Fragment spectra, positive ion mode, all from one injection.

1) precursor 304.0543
(79.054,16.2)(C6H7+) (96.045,1.9) (96.081,2.6) (97.065,10.7)(C6H9O+) (107.944,2.0)
(114.091,6.5)(C6H12NO+) (129.091,1.9) (131.086,2.3) (133.960,3.8) (146.096,4.9)(C10H12N+)
(159.976,4.6)(C5H7BrN+) (173.955,2.1) (175.970,36.9)(C5H7BrNO+) (177.091,2.9) (185.954,2.1)
(187.970,39.3)(C6H7BrNO+) (192.102,9.9)(C11H14NO2+) (193.109,2.2) (202.022,2.1) (203.966,2.6)
(205.086,2.1) (209.117,2.6) (230.017,12.7)(C9H13BrNO+ (C3H6O2 lost)) (237.112,2.3) (244.033,8.4)(C10H15BrNO+ (C2H4O2 lost))
(254.017,52.6)(C11H13BrNO+ (CH6O2 lost)) (272.028,100.0)(C11H15BrNO2+ (CH4O lost)) (304.055,3.4)(C12H19BrNO3+ (precursor))
Likely formula C12H18BrNO3 ([M+H]+, ion C12H19BrNO3+). Estimated probability 0.80. It comes off at 295 s.
Candidates for C12H18BrNO3 [M+H]+, with the chance of each: 1-(4-bromo-2,5-dimethoxyphenyl)-1-methoxypropan-2-amine, COc1cc(C(OC)C(C)N)c(OC)cc1Br, p=20% | none of these, p=80%

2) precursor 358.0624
(96.081,2.8) (111.044,3.0) (114.091,36.3)(C6H12NO+) (115.095,11.7) (128.071,3.4)
(129.091,2.0) (146.117,2.8) (164.107,3.1) (174.092,1.8) (194.117,2.7)
(195.121,3.1) (196.133,32.6)(C11H18NO2+) (206.117,9.5)(C12H16NO2+) (212.149,2.1) (224.128,39.0)(C12H18NO3+)
(227.176,1.9) (228.160,4.7)(C12H22NO3+) (242.175,1.9) (243.179,5.7) (245.186,2.6)
(256.152,4.9) (256.175,1.7) (260.204,3.9) (278.136,100.0)(C13H21NNaO4+ (HBr lost)) (295.156,1.5)
(323.148,1.5) (341.244,1.5) (358.063,90.2)(C13H22BrNNaO4+ (precursor))
Likely formula C13H22BrNO4 ([M+Na]+, ion C13H22BrNNaO4+). Class: Fatty Acyls. Another ion of the same compound would help confirm this. Estimated probability 0.84. It comes off at 295 s.

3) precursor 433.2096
(83.049,7.8)(C5H7O+) (83.086,1.5) (85.064,1.2) (89.023,1.1) (95.085,1.1)
(101.060,2.4) (105.069,1.2) (107.085,1.3) (111.044,16.3)(C6H7O2+) (111.080,1.3)
(113.060,2.3) (114.091,8.3) (127.075,6.0)(C7H11O2+) (129.054,5.7)(C6H9O3+) (137.059,1.3)
(155.070,100.0)(C8H11O3+) (171.117,1.2) (173.081,20.2)(C8H13O4+) (199.097,2.0) (217.107,14.1)(C10H17O5+)
(261.134,2.1) (345.156,1.8) (361.217,1.3) (389.181,7.9)(C18H29O9+ (C2H4O lost)) (397.195,2.3)
(415.180,1.7) (415.221,1.2) (433.213,27.2)
Tentatively 1,4,7,14,17,20-hexaoxacyclohexacosane-8,13,21,26-tetrone, O=C1CCCCC(=O)OCCOCCOC(=O)CCCCC(=O)OCCOCCO1 (C20H32O10, [M+H]+). Class: Carboxylic acids and derivatives. Estimated probability 0.65. It comes off at 295 s.
Candidates for C20H32O10 [M+H]+, with the chance of each: 1,4,7,14,17,20-hexaoxacyclohexacosane-8,13,21,26-tetrone, O=C1CCCCC(=O)OCCOCCOC(=O)CCCCC(=O)OCCOCCO1, p=65% | none of these, p=35%

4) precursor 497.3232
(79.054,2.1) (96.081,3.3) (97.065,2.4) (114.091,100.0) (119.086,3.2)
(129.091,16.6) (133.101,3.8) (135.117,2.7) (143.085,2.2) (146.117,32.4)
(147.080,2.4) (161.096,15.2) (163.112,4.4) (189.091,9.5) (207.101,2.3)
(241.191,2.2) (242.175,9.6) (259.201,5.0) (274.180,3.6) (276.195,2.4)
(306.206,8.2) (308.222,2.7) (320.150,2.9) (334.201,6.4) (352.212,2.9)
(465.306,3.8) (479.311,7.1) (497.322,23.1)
Formula candidates: C26H45N2O7+ (94% of fragment height). If right, neutral C26H44N2O7, [M+H]+. If C26H45N2O7+: fragment formulas: 479.311 C26H43N2O6+, 334.201 C19H28NO4+, 306.206 C18H28NO3+, 259.201 C13H27N2O3+, 242.175 C13H24NO3+, 189.091 C12H13O2+, 163.112 C11H15O+, 161.096 C11H13O+, 146.117 C7H16NO2+, 129.091 C7H13O2+, 114.091 C6H12NO+. It comes off at 296 s.

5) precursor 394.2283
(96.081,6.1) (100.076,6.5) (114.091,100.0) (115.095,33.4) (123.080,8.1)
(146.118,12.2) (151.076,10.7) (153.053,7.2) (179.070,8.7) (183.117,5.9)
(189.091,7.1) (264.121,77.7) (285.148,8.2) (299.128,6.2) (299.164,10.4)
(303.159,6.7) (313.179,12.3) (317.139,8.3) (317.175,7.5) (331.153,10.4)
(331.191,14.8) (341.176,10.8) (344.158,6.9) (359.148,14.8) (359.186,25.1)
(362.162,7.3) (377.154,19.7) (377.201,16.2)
Precursor loses NH3 to 377.201. Small ions: 146.118 C7H16NO2+, 123.080 C8H11O+, 114.091 C6H12NO+, 100.076 C5H10NO+, 96.081 C6H10N+. It comes off at 297 s.

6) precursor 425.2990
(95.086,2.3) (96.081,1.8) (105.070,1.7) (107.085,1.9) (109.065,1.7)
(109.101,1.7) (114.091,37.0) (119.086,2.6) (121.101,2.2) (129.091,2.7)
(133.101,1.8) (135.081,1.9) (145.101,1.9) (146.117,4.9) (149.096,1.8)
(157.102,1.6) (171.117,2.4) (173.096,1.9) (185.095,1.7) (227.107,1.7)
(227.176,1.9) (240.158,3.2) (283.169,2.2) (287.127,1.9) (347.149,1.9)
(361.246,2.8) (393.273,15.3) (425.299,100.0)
Precursor loses CH4O to 393.273. Small ions: 171.117 C13H15+, 145.101 C11H13+, 135.081 C9H11O+, 121.101 C9H13+, 119.086 C9H11+, 114.091 C6H12NO+, 107.085 C8H11+, 95.086 C7H11+. It comes off at 298 s.

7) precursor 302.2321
(81.070,26.5)(C6H9+) (83.086,27.0)(C6H11+) (93.070,10.0)(C7H9+) (95.086,61.9)(C7H11+) (97.065,12.8)(C6H9O+)
(97.101,19.2)(C7H13+) (99.044,9.2)(C5H7O2+) (107.086,8.9)(C8H11+) (109.101,44.2)(C8H13+) (111.080,8.9)(C7H11O+)
(114.091,12.7) (119.086,12.9)(C9H11+) (121.101,8.3)(C9H13+) (133.101,20.0)(C10H13+) (137.096,9.3)(C9H13O+)
(147.117,11.3)(C11H15+) (151.148,10.1)(C11H19+) (175.148,64.3)(C13H19+) (193.159,38.6)(C13H21O+) (195.174,8.1)(C13H23O+)
(210.185,68.7)(C13H24NO+ (C3H8O3 lost)) (211.169,17.2)(C13H23O2+ (C3H9NO2 lost)) (212.201,10.0)(C13H26NO+ (C3H6O3 lost)) (228.196,85.6)(C13H26NO2+ (C3H6O2 lost)) (238.107,9.1)
(261.110,100.0) (285.206,45.9)(C16H29O4+ (NH3 lost)) (302.233,11.7)(C16H32NO4+ (precursor))
Composition C16H32NO4+; not identified further. Estimated probability 0.93. It comes off at 300 s.

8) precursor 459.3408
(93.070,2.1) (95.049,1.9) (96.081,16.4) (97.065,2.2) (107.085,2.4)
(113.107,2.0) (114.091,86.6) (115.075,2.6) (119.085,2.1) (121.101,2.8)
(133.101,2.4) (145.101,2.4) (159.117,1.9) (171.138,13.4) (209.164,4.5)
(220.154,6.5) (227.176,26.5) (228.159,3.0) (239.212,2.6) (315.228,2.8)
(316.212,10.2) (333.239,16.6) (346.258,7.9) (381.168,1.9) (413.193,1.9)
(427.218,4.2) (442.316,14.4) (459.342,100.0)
Formula candidates: C24H47N2O6+ (96% of fragment height). If C24H47N2O6+: fragment formulas: 442.316 C24H44NO6+, 346.258 C18H36NO5+, 333.239 C16H33N2O5+, 316.212 C16H30NO5+, 227.176 C12H23N2O2+, 220.154 C10H22NO4+, 209.164 C12H21N2O+, 171.138 C10H19O2+, 114.091 C6H12NO+, 96.081 C6H10N+. It comes off at 300 s.

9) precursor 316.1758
(79.054,3.0) (83.049,2.9) (93.033,7.1)(C6H5O+) (95.049,27.2)(C6H7O+) (96.081,24.1)(C6H10N+)
(97.065,13.6)(C6H9O+) (111.044,17.7)(C6H7O2+) (114.091,100.0)(C6H12NO+) (115.075,6.7)(C6H11O2+) (129.054,3.8)
(129.091,7.4)(C7H13O2+) (138.055,4.9)(C7H8NO2+) (140.070,1.7) (146.117,4.2)(C7H16NO2+) (150.055,18.3)(C8H8NO2+)
(156.065,12.9)(C7H10NO3+) (172.097,2.3) (190.123,3.3) (196.133,2.2) (206.117,39.9)(C12H16NO2+)
(208.133,2.1) (216.102,5.2)(C13H14NO2+) (224.128,13.5)(C12H18NO3+ (C3H8O3 lost)) (234.112,40.4)(C13H16NO3+ (C2H10O3 lost)) (252.123,56.2)(C13H18NO4+ (C2H8O2 lost))
(266.139,19.3)(C14H20NO4+ (CH6O2 lost)) (270.133,6.4)(C13H20NO5+ (C2H6O lost)) (284.150,6.7)(C14H22NO5+ (CH4O lost))
Ion formula probably C15H26NO6+. Estimated probability 0.81. It comes off at 300 s.

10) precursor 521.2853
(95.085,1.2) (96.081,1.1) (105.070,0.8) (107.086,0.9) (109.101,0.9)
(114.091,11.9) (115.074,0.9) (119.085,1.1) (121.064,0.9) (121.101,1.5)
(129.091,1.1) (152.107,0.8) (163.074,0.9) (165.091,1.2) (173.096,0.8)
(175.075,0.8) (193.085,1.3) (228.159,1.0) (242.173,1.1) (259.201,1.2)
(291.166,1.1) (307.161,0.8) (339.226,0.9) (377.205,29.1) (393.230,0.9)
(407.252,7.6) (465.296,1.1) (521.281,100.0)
Small ions: 121.101 C9H13+, 114.091 C6H12NO+. It comes off at 302 s.

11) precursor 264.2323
(85.065,1.4) (91.031,1.1) (114.091,30.1)(C6H12NO+) (127.075,1.4) (129.091,1.2)
(146.118,2.1) (152.071,1.0) (157.122,1.3) (158.126,2.1) (163.052,1.0)
(163.112,1.6) (180.078,6.9) (184.133,1.4) (219.174,100.0)(C15H23O+ (C2H7N lost)) (264.232,34.3)(C17H30NO+ (precursor))
Likely formula C17H29NO ([M+H]+, ion C17H30NO+). Estimated probability 0.85. It comes off at 304 s.
Candidates for C17H29NO [M+H]+, with the chance of each: CN(C)Cc1cc(C(C)(C)C)c(O)c(C(C)(C)C)c1, p=21% | 2,4-ditert-butyl-6-[(dimethylamino)methyl]phenol, CN(C)Cc1cc(C(C)(C)C)cc(C(C)(C)C)c1O, p=6% | 2,6-ditert-butyl-4-(ethylaminomethyl)phenol, CCNCc1cc(C(C)(C)C)c(O)c(C(C)(C)C)c1, p=5% | none of these, p=68%

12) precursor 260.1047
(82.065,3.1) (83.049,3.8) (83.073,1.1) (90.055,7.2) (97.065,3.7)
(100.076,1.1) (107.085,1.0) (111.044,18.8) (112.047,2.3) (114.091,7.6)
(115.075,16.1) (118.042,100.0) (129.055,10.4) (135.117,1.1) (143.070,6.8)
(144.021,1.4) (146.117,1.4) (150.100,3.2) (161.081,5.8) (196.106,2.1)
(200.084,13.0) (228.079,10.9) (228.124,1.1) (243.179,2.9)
Formula candidates: C11H19NO4P+ (88% of fragment height). If C11H19NO4P+: main product ions: 228.079 C10H15NO3P+, 114.091 C6H12NO+. Precursor loses CH4O to 228.079, C2H4O2 to 200.084. It comes off at 305 s.

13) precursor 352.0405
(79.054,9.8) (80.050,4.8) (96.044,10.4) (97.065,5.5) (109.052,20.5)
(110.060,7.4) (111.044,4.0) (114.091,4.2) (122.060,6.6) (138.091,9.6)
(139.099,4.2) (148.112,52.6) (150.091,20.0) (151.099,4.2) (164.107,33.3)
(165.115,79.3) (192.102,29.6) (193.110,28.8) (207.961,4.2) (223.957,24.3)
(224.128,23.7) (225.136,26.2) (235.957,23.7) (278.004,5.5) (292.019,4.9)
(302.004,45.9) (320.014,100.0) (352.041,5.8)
Formula candidates: C16H15ClNO4S+ (90% of fragment height). Precursor loses CH4O to 320.014. Small ions: 150.091 C9H12NO+, 148.112 C10H14N+, 138.091 C8H12NO+, 122.060 C7H8NO+, 110.060 C6H8NO+, 97.065 C6H9O+, 96.044 C5H6NO+, 79.054 C6H7+. It comes off at 306 s.

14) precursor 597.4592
(95.049,3.5) (96.081,10.4)(C6H10N+) (113.107,2.7) (114.091,100.0)(C6H12NO+) (115.075,2.2)
(131.118,6.2)(C6H15N2O+) (208.133,22.6)(C12H18NO2+) (209.164,4.3) (226.191,7.4)(C12H24N3O+) (227.176,23.8)(C12H23N2O2+)
(228.160,16.4)(C12H22NO3+) (244.202,11.1)(C12H26N3O2+) (320.232,4.4)(C18H30N3O2+) (321.218,3.7) (339.228,2.9)
(339.275,7.6)(C18H35N4O2+) (340.259,9.0)(C18H34N3O3+) (341.243,9.6)(C18H33N2O4+) (357.287,4.0)(C18H37N4O3+) (409.231,5.0)
(433.314,4.0) (434.303,4.1) (451.328,69.8)(C24H43N4O4+) (452.311,3.7) (453.344,4.7)(C24H45N4O4+)
(469.338,24.1)(C24H45N4O5+) (525.399,2.5) (597.459,25.0)(C32H61N4O6+ (precursor))
Ion formula probably C32H61N4O6+. Estimated probability 0.84. It comes off at 306 s.

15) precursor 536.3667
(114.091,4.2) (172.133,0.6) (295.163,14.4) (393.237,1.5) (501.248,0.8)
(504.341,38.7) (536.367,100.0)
Precursor loses CH4O to 504.341. Small ions: 114.091 C6H12NO+. It comes off at 306 s.

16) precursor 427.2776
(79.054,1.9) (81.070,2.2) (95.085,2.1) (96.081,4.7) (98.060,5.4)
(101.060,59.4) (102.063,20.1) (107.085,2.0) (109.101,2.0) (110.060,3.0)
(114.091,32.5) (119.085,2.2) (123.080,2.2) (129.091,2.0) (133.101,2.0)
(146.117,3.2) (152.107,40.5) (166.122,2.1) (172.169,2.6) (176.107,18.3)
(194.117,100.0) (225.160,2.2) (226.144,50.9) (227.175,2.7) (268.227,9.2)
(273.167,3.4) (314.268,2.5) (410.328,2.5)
Small ions: 152.107 C9H14NO+, 114.091 C6H12NO+, 101.060 C5H9O2+, 98.060 C5H8NO+. It comes off at 307 s.

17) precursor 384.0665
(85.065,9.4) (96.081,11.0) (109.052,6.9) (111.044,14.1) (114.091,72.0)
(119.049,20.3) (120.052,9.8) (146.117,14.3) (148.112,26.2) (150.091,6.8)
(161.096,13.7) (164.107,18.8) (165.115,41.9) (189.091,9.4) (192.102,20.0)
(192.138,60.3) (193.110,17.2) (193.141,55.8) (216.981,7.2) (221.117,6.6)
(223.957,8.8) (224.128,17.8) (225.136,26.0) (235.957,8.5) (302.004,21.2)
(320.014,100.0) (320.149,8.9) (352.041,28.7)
Precursor loses CH4O to 352.041. Small ions: 164.107 C10H14NO+, 148.112 C10H14N+, 146.117 C7H16NO2+, 114.091 C6H12NO+, 111.044 C6H7O2+, 96.081 C6H10N+, 85.065 C5H9O+. It comes off at 308 s.

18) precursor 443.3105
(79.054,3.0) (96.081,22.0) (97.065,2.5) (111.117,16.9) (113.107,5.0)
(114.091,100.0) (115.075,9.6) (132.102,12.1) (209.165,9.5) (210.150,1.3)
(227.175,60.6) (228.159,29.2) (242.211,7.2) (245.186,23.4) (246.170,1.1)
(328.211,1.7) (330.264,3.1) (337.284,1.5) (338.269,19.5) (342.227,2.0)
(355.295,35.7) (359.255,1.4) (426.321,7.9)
Formula candidates: C23H43N2O6+ (96% of fragment height). Small ions: 114.091 C6H12NO+, 111.117 C8H15+, 96.081 C6H10N+. It comes off at 309 s.

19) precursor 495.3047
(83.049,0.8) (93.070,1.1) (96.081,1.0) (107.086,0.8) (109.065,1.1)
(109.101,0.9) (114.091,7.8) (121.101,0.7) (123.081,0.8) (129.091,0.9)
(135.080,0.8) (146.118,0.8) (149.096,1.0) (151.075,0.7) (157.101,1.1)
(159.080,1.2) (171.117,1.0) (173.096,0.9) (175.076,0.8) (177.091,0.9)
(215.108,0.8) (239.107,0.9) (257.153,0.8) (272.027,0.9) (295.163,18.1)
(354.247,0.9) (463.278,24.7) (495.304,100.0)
Precursor loses CH4O to 463.278. Small ions: 114.091 C6H12NO+. It comes off at 312 s.

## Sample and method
Source given for the study: environmental samples
Acquired on: Q Exactive
Extract: solid phase extraction (PPL), methanol
Method: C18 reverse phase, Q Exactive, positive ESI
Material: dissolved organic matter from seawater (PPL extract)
Project: Lab ETNP 2017 and 2018
Accession: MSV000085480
